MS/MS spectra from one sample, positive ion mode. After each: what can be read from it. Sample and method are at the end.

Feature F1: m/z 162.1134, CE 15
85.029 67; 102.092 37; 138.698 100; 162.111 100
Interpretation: Ion formula C7H16NO3+; adduct and structure open. Likely class: Organonitrogen compounds. This scan alone may not settle the call. Confidence 0.98. RT = 72 s.
Assigned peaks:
- 162.111: precursor
- 102.092: C5H12NO+ (loss of C2H4O2)
- 85.029: C4H5O2+ (loss of C3H11NO)

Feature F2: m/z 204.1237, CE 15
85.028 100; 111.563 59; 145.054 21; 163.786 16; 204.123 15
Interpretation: Ion formula C9H18NO4+; adduct and structure open. This scan alone may not settle the call. Confidence 0.97. RT = 84 s.
Assigned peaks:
- 204.123: precursor
- 85.028: C4H5O2+

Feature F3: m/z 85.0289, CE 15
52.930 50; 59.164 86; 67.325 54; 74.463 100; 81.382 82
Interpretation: Ion formula C4H5O2+; adduct and structure open. Possibly formed in the source. Some main peaks are unassigned, so the spectrum may be mixed. RT = 85 s

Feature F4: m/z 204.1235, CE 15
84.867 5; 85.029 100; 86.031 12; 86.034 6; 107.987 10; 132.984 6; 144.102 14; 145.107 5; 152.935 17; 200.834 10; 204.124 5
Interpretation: Ion formula C9H18NO4+; adduct and structure open. This scan alone may not settle the call. Confidence 0.97. RT = 94 s.
Assigned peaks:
- 204.124: precursor
- 144.102: C7H14NO2+ (loss of C2H4O2)
- 85.029: C4H5O2+

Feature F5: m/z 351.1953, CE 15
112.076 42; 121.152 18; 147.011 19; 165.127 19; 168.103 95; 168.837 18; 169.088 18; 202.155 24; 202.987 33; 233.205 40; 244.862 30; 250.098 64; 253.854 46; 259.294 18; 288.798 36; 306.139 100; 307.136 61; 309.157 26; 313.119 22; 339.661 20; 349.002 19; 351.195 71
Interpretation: Mass differences fit C2H7N to 306.139. Formula: undetermined. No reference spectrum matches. RT = 603 s

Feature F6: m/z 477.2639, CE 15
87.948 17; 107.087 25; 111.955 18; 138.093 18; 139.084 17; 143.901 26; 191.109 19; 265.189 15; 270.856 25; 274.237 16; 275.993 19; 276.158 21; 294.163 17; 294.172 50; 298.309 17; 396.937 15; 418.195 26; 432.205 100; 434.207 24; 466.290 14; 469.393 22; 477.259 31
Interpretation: Mass differences fit C2H7N to 432.205. Formula: undetermined. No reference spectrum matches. RT = 742 s

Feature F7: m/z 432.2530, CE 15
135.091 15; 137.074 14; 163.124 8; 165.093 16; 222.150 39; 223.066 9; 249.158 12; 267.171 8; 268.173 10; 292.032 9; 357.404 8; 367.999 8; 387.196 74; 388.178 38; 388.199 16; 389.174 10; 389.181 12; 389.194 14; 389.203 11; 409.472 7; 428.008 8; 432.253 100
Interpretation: Mass differences fit C2H7N to 387.196. Formula: undetermined. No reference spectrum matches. RT = 790 s

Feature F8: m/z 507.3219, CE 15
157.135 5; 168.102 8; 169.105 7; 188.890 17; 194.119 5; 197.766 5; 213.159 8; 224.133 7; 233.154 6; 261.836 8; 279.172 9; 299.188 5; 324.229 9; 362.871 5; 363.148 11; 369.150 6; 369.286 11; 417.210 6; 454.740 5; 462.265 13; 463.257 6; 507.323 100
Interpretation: Mass differences fit C2H7N to 462.265. Formula: undetermined. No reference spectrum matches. RT = 854 s

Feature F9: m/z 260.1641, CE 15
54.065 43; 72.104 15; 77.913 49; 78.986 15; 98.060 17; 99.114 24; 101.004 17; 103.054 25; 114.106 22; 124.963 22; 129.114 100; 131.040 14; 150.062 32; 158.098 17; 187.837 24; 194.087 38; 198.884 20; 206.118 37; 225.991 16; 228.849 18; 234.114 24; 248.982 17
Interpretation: Likely multiply charged ion. This ion alone may not settle the call. Confidence 0.90. RT = 862 s

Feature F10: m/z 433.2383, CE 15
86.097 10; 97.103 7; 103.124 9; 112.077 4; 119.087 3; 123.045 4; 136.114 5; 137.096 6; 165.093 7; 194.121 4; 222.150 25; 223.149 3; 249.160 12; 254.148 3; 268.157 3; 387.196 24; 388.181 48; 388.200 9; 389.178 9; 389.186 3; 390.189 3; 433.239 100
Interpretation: Mass differences fit C2H7N to 388.181, C2H6O to 387.196. Formula: undetermined. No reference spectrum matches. RT = 865 s

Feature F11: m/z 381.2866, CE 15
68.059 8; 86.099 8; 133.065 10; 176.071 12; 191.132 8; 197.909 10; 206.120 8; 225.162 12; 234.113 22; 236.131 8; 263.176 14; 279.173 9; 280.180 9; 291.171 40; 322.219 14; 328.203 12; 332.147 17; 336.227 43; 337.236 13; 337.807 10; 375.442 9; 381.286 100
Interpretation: Mass differences fit C2H7N to 336.227. Tentative formulas, best first: C25H37N2O+, score 0.09. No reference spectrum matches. RT = 884 s

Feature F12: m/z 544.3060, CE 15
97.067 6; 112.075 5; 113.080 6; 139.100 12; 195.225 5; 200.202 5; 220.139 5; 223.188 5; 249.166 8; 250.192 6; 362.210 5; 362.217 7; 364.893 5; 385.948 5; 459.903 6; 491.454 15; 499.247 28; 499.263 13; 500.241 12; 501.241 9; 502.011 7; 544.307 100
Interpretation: Mass differences fit C2H7N to 499.247. Formula: undetermined. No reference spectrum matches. RT = 886 s

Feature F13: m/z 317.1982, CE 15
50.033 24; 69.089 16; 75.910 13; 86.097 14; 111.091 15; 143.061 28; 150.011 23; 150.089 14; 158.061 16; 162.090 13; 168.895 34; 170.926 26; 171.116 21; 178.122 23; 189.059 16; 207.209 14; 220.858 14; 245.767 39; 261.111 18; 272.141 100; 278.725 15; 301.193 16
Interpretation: Mass differences fit C2H7N to 272.141. Formula: undetermined. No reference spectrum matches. RT = 902 s

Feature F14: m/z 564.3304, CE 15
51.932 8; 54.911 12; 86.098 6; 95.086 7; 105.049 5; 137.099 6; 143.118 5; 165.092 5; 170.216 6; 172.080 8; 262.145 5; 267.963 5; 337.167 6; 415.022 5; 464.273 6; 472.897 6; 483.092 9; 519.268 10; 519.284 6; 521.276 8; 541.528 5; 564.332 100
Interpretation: Mass differences fit C2H7N to 519.268. Formula: undetermined. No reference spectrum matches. RT = 945 s

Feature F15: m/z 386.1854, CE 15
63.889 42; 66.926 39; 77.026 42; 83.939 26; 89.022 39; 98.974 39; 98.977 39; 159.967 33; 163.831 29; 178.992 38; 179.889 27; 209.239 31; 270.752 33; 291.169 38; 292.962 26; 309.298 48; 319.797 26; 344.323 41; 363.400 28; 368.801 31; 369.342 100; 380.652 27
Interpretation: Formula: undetermined. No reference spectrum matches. RT = 955 s

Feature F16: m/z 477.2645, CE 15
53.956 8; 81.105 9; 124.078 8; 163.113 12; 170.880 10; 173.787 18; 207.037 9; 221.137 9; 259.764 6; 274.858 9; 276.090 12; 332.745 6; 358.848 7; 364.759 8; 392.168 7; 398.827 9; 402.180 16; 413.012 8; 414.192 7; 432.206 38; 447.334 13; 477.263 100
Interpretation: Mass differences fit C2H7N to 432.206. Formula: undetermined. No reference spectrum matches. RT = 975 s

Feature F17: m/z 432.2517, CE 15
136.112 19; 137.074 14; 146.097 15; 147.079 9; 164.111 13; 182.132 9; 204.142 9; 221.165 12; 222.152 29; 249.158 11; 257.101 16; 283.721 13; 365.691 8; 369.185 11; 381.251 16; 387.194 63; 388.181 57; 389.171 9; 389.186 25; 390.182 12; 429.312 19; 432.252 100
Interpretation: Mass differences fit C2H7N to 387.194. Formula: undetermined. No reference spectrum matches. RT = 1027 s

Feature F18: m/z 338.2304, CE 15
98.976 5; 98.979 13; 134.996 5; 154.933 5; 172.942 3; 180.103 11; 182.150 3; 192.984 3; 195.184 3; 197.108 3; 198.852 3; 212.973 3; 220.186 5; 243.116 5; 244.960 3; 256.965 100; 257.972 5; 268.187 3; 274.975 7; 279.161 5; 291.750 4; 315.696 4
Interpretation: Ion formula probably C17H33NNaO4+. This ion alone may not settle the call. Some main peaks are unassigned, so the spectrum may be mixed. RT = 1040 s

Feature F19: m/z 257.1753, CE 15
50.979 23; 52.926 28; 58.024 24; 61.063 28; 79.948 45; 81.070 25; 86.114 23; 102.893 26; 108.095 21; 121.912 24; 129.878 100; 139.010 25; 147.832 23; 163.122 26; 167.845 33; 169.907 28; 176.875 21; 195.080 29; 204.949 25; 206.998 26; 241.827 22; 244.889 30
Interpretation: Formula: undetermined. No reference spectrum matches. RT = 1043 s

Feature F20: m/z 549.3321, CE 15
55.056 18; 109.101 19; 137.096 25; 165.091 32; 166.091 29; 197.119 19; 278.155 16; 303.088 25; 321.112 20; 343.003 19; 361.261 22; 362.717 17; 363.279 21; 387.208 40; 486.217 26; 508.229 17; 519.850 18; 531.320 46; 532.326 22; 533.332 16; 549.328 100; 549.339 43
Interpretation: Mass differences fit H2O to 531.320. Tentative formulas, best first: C33H45N2O5+, score 0.19. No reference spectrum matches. RT = 1047 s

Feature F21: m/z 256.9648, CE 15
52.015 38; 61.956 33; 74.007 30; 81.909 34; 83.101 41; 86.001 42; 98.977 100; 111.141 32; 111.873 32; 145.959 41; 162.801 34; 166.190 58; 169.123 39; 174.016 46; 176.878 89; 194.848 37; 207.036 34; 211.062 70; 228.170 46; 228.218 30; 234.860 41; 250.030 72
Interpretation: Formula: undetermined. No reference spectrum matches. RT = 1088 s

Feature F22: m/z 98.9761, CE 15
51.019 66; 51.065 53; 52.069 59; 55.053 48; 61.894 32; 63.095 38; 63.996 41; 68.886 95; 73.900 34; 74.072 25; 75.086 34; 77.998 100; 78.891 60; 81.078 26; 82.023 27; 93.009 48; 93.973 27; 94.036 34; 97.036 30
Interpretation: Formula: undetermined. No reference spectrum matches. RT = 1092 s

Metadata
Acquired on: Waters SYNAPT G2-S
